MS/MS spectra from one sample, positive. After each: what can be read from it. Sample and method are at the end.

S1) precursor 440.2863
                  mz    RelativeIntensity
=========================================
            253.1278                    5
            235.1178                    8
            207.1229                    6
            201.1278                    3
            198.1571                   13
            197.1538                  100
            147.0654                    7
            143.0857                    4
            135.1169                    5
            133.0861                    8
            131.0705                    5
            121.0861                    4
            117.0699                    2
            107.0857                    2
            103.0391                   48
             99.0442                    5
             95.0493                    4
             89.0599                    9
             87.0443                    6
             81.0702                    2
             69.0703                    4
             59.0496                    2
Main product ions: 197.1538 C12H21O2+, 133.0861 C6H13O3+, 103.0391 C4H7O3+, 89.0599 C4H9O2+. C20H42NO9+; most likely C20H38O9 as [M+NH4]+. No structure assigned. Confidence 0.81. Elutes at 3.2 min.

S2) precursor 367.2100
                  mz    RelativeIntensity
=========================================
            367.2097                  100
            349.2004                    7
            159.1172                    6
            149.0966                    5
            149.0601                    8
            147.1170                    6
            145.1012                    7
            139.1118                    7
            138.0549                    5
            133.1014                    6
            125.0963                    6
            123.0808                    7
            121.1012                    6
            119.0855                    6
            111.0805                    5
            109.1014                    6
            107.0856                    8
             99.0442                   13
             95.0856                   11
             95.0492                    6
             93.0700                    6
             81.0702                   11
C20H31O6+; most likely C20H30O6 as [M+H]+. No structure assigned. A better scan would help confirm this. Confidence 0.73. Elutes at 3.1 min.

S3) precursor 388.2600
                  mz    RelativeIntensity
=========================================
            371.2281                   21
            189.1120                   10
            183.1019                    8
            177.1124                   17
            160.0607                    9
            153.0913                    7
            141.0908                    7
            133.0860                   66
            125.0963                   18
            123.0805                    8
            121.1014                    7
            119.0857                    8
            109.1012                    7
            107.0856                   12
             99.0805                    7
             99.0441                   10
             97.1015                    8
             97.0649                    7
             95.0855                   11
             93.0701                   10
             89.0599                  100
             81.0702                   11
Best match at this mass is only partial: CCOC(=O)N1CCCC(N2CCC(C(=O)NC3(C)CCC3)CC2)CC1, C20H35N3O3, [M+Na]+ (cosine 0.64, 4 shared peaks). No formula scored well. Low-mass fragments fit 107.0856 C8H11+, 89.0599 C4H9O2+, 81.0702 C6H9+. Elutes at 3.2 min.

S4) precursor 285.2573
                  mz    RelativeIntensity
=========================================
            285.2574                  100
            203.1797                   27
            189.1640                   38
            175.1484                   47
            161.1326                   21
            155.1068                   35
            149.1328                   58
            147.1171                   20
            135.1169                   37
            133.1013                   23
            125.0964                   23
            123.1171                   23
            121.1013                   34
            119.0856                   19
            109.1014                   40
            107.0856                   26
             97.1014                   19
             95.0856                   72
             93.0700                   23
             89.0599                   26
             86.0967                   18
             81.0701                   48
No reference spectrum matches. No formula scored well. Low-mass fragments fit 149.1328 C11H17+, 95.0856 C7H11+, 81.0701 C6H9+. Elutes at 3.2 min.

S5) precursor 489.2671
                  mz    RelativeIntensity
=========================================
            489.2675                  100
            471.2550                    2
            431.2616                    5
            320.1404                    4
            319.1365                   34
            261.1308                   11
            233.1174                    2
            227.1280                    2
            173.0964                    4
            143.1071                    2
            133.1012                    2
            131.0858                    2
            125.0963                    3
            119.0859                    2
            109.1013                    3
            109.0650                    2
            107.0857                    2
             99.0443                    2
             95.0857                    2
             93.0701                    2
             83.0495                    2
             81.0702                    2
Peaks explained: 319.1365 C12H24NaO8+, 261.1308 C10H22NaO6+, 173.0964 C12H13O+, 125.0963 C8H13O+. C22H42NaO10+; most likely C22H42O10 as [M+Na]+. No structure assigned. Confidence 0.79. Elutes at 3.2 min.

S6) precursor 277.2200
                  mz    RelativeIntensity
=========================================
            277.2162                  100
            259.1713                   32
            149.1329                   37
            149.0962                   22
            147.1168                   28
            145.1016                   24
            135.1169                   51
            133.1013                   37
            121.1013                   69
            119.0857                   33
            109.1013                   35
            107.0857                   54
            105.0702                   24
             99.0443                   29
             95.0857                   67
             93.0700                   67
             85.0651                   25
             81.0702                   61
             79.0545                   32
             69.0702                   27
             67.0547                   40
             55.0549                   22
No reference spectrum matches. Formula candidates: C15H33O2S+, score 0.13. Low-mass fragments fit 69.0702 C5H9+, 67.0547 C5H7+, 55.0549 C4H7+. Elutes at 3.2 min.

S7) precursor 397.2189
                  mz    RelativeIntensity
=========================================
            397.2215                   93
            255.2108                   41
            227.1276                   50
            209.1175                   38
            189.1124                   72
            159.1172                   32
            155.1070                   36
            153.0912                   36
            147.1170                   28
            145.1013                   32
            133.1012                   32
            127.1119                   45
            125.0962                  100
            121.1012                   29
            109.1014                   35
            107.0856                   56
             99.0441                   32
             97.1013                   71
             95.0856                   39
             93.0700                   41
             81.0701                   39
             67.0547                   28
Tentative composition C19H34NaO7+. This ion alone may not settle the call. Confidence 0.76. Elutes at 3.1 min.

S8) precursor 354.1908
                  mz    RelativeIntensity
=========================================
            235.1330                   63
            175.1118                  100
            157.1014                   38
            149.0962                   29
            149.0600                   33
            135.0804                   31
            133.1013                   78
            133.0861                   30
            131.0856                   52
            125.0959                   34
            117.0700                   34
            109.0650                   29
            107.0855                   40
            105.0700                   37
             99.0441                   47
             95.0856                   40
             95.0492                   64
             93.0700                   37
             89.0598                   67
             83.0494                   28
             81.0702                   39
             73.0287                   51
C18H28NO6+; most likely C18H24O6 as [M+NH4]+. No structure assigned. Confidence 0.73. Elutes at 3.1 min.

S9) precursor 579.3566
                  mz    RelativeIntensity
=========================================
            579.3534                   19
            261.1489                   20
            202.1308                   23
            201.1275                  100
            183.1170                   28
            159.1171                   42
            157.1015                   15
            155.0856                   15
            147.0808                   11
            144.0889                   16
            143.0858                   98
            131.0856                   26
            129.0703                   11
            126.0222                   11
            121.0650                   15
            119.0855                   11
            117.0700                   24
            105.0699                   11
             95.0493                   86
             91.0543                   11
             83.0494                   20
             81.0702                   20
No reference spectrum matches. No formula scored well. Low-mass fragments fit 159.1171 C12H15+, 143.0858 C11H11+, 131.0856 C10H11+. Elutes at 3.2 min.

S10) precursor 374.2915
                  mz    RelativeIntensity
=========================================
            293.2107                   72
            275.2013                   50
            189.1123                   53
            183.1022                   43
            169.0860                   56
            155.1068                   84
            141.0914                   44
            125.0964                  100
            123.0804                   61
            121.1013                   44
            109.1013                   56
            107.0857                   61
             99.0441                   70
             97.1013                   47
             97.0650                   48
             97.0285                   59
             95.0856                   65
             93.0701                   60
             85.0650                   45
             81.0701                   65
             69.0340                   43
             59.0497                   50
Tentative composition C20H40NO5+. Confidence 0.56. Elutes at 3.2 min.

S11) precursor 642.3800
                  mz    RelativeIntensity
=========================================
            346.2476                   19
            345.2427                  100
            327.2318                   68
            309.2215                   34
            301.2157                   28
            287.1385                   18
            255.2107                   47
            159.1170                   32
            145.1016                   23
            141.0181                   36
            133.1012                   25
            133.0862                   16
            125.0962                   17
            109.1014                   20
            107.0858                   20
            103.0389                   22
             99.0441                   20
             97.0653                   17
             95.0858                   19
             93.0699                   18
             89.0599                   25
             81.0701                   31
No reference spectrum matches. No formula scored well. Low-mass fragments fit 159.1170 C12H15+, 89.0599 C4H9O2+, 81.0701 C6H9+. Elutes at 3.2 min.

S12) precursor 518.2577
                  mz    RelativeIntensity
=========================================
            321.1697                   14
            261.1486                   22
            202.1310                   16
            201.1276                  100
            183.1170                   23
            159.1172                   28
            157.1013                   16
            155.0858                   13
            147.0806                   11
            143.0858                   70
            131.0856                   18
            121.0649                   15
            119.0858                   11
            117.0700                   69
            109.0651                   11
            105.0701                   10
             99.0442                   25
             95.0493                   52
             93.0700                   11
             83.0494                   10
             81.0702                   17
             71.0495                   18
C24H40NO11+; most likely C24H36O11 as [M+NH4]+. No structure assigned. A better scan would help confirm this. Confidence 0.86. Elutes at 3.2 min.

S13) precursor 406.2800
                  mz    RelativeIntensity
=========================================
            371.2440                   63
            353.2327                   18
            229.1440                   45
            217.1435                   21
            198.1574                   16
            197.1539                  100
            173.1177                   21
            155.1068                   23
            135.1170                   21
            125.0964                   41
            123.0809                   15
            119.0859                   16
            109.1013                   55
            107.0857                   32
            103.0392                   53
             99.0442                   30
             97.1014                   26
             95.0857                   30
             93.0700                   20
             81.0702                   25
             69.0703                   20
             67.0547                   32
Tentative composition C20H40NO7+. This ion alone may not settle the call. Confidence 0.63. Elutes at 3.2 min.

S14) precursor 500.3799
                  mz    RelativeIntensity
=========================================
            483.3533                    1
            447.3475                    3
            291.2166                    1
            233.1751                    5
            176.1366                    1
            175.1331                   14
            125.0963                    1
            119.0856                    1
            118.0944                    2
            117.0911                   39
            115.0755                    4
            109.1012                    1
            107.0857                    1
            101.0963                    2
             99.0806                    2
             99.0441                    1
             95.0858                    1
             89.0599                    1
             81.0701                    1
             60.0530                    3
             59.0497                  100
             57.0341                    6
Peaks explained: 233.1751 C12H25O4+, 175.1331 C9H19O3+, 117.0911 C6H13O2+, 115.0755 C6H11O2+, 59.0497 C3H7O+, 57.0341 C3H5O+. Likely PPG (8), CC(O)COC(C)COC(C)COC(C)COC(C)COC(C)COC(C)COC(C)CO (C24H50O9, [M+NH4]+). Likely class: Organooxygen compounds. Confidence 0.72. Elutes at 3.1 min.
Possible structures for C24H50O9 [M+NH4]+ (probability): 0.72 PPG (8), CC(O)COC(C)COC(C)COC(C)COC(C)COC(C)COC(C)COC(C)CO | 0.06 CC(O)COC(C)COC(C)COC(C)COCC(C)OCC(C)OCC(C)OCC(C)O | 0.22 something else

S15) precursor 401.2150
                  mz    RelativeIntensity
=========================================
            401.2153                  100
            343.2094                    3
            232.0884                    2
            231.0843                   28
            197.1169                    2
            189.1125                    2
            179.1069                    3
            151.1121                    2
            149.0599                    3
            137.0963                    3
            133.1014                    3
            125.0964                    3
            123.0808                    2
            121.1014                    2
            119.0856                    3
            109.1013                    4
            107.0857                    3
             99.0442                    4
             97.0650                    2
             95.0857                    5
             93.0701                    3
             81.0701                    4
Main product ions: 231.0843 C8H16NaO6+, 99.0442 C5H7O2+, 95.0857 C7H11+, 81.0701 C6H9+. C18H34NaO8+; most likely C18H34O8 as [M+Na]+. No structure assigned. Confidence 0.90. Elutes at 3.2 min.

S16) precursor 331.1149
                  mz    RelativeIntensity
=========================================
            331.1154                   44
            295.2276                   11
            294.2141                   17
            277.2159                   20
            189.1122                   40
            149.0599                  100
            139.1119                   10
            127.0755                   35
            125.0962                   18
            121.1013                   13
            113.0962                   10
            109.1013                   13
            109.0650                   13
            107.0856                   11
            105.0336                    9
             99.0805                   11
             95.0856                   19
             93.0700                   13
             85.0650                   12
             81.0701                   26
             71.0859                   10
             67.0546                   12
C16H20NaO6+; most likely C16H20O6 as [M+Na]+. No structure assigned. Likely class: Benzene and substituted derivatives. This ion alone may not settle the call. Confidence 0.89. Elutes at 3.1 min.

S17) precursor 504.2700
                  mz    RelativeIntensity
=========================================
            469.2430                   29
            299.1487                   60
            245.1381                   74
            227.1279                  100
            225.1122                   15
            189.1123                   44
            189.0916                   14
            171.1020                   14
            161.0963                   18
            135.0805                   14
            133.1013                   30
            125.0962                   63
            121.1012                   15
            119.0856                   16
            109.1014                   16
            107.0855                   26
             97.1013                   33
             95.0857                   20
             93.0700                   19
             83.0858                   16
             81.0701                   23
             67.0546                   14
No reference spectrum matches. Formula candidates: C26H38N3O7+, score 0.09. Low-mass fragments fit 133.1013 C10H13+, 107.0855 C8H11+, 97.1013 C7H13+. Elutes at 3.2 min.

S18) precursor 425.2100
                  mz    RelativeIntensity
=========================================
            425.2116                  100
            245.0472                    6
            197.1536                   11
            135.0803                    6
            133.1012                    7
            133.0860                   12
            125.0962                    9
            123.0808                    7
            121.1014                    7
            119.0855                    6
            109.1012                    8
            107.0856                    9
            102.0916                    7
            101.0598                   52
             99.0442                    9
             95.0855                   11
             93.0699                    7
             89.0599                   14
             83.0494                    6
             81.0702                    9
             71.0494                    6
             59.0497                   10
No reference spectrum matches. Formula candidates: C21H33N2O5S+, score 0.20. Low-mass fragments fit 95.0855 C7H11+, 89.0599 C4H9O2+, 59.0497 C3H7O+. Elutes at 3.1 min.

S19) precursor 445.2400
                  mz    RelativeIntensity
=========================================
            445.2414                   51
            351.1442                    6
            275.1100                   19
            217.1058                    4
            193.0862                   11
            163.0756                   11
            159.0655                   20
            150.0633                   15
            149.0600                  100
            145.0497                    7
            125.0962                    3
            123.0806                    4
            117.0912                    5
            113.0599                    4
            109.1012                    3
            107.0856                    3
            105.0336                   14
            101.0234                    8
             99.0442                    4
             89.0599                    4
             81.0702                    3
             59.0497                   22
Tentative composition C22H37O9+. A better scan would help confirm this. Confidence 0.75. Elutes at 3.2 min.

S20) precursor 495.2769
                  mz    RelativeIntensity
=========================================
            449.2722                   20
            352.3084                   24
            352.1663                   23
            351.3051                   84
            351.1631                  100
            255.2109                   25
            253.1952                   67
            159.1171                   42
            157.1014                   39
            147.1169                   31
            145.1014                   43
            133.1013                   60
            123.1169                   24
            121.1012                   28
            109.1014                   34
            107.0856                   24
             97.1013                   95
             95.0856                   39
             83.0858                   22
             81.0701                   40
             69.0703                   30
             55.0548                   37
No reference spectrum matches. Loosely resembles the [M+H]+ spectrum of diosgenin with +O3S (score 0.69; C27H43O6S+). Formula candidates: C27H43O6S+, score 0.54. If C27H43O6S+: peaks explained: 351.3051 C26H39+, 351.1631 C19H27O4S+, 253.1952 C19H25+, 145.1014 C11H13+, 133.1013 C10H13+, 97.1013 C7H13+. Neutral losses: CH2O2 to 449.2722. Elutes at 3.1 min.

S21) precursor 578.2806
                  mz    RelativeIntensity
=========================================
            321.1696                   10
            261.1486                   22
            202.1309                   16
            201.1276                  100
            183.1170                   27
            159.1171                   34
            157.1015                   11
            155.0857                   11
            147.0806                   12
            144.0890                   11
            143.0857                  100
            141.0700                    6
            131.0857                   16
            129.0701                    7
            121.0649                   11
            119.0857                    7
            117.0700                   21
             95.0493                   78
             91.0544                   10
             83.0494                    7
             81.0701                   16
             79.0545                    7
C26H44NO13+; most likely C26H40O13 as [M+NH4]+. No structure assigned. Confidence 0.88. Elutes at 3.2 min.

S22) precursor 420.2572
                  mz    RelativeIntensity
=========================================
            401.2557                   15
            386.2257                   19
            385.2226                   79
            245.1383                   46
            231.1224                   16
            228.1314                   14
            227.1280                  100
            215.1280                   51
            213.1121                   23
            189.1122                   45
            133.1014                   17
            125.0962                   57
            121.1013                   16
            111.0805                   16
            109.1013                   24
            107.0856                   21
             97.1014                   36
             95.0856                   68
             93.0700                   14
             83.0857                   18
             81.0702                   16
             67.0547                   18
Tentative composition C20H38NO8+. A better scan would help confirm this. Confidence 0.72. Elutes at 3.1 min.

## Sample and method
Species: Homo sapiens
Acquired on: Q Exactive
Sample metadata: extract: ethanol-water (9:1); method: C18 reverse phase, positive ESI, Q Exactive; time: day 1; material: feces
Keywords: SEED, untargeted metabolomics, fecal
